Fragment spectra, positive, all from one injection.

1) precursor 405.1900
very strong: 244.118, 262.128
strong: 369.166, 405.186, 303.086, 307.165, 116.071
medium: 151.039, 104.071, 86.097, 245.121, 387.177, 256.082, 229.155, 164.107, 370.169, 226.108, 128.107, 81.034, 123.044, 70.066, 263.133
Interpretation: C17H29N2O9+; most likely C17H28N2O9 as [M+H]+. No structure assigned. Class: Carboxylic acids and derivatives. (p = 0.90). Retention 88 s.
Peak assignments: 405.186: C17H29N2O9+ (precursor); 387.177: C17H27N2O8+ loss of H2O; 369.166: C17H25N2O7+ loss of 2 H2O; 307.165: C16H23N2O4+ loss of CH6O5; 262.128: C11H20NO6+ loss of C6H9NO3; 256.082: C11H14NO6+ loss of C6H15NO3; 244.118: C11H18NO5+ loss of C6H11NO4; 229.155: C11H21N2O3+ loss of C6H8O6; 226.108: C11H16NO4+ loss of C6H13NO5; 164.107: C10H14NO+; 151.039: C8H7O3+; 128.107: C7H14NO+; 123.044: C7H7O2+; 116.071: C5H10NO2+; 104.071: C4H10NO2+; 86.097: C5H12N+; 81.034: C5H5O+; 70.066: C4H8N+

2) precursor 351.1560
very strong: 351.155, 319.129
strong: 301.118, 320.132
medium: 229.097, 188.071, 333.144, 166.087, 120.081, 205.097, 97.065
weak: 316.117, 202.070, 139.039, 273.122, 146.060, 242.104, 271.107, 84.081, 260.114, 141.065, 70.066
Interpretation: Best ion formula, uncertain: C17H23N2O6+. (p = 0.77). Retention 89 s.
Peak assignments: 351.155: C17H23N2O6+ (precursor); 333.144: C17H21N2O5+ loss of H2O; 319.129: C16H19N2O5+ loss of CH4O; 316.117: C17H18NO5+ loss of H2O + NH3; 301.118: C16H17N2O4+ loss of CH6O2; 273.122: C15H17N2O3+ loss of C2H6O3; 229.097: C13H13N2O2+ loss of C4H10O4; 205.097: C11H13N2O2+ loss of C6H10O4; 202.070: C8H12NO5+ loss of C9H11NO; 188.071: C11H10NO2+ loss of C6H13NO4; 166.087: C9H12NO2+ loss of C8H11NO4; 139.039: C7H7O3+; 120.081: C8H10N+; 97.065: C6H9O+

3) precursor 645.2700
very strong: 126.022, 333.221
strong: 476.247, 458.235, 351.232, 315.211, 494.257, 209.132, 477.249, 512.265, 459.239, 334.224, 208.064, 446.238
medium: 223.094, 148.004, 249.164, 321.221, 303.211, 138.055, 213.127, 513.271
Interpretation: Fragments with one fitting formula: 138.055 C7H8NO2+. Retention 92 s.

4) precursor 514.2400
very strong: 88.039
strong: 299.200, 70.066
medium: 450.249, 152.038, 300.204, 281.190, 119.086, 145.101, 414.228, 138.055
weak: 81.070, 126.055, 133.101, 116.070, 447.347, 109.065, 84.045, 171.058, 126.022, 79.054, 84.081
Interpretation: Fragments with one fitting formula: 145.101 C11H13+, 119.086 C9H11+, 88.039 C3H6NO2+, 70.066 C4H8N+. Commonly read as 70.066 (proline immonium), though other structures fit. Retention 97 s.

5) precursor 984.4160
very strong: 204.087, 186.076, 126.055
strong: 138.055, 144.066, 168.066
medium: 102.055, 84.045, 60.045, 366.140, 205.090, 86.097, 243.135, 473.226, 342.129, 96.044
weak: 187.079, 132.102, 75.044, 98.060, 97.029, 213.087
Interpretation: Fragments with one fitting formula: 144.066 C6H10NO3+, 102.055 C4H8NO2+, 86.097 C5H12N+, 84.045 C4H6NO+, 60.045 C2H6NO+. Retention 100 s.

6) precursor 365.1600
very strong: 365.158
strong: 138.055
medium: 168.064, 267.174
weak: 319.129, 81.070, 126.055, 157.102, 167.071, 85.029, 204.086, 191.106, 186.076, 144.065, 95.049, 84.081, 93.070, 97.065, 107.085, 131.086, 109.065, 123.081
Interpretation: Fragments with one fitting formula: 157.102 C12H13+, 144.065 C6H10NO3+, 131.086 C10H11+, 107.085 C8H11+, 93.070 C7H9+, 85.029 C4H5O2+, 84.081 C5H10N+, 81.070 C6H9+. Retention 104 s.

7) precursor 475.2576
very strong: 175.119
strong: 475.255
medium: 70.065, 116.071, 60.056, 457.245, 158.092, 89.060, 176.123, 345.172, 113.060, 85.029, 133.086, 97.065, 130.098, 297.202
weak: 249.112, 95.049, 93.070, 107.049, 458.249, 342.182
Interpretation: Fragments with one fitting formula: 116.071 C5H10NO2+, 89.060 C4H9O2+, 70.065 C4H8N+. Candidate ion formulas, none certain: C21H39N4O6S+ (91% of fragment height). Retention 105 s.

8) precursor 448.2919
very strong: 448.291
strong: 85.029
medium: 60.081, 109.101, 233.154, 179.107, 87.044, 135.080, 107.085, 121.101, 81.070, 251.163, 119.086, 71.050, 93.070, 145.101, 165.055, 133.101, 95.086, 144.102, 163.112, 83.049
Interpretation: Fragments with one fitting formula: 145.101 C11H13+, 133.101 C10H13+, 119.086 C9H11+, 109.101 C8H13+, 107.085 C8H11+, 95.086 C7H11+, 93.070 C7H9+, 87.044 C4H7O2+, 85.029 C4H5O2+, 81.070 C6H9+, 71.050 C4H7O+, 60.081 C3H10N+. Commonly read as 85.029 (the acylcarnitine marker), though other structures fit. Candidate ion formulas, none certain: C22H42NO8+ (95% of fragment height). Retention 107 s.

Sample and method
Organism: Homo sapiens
Acquired on: Q Exactive
This injection: method: C18 reverse phase, positive ESI, Q Exactive; material: feces; extract: ethanol-water (9:1)
Accession: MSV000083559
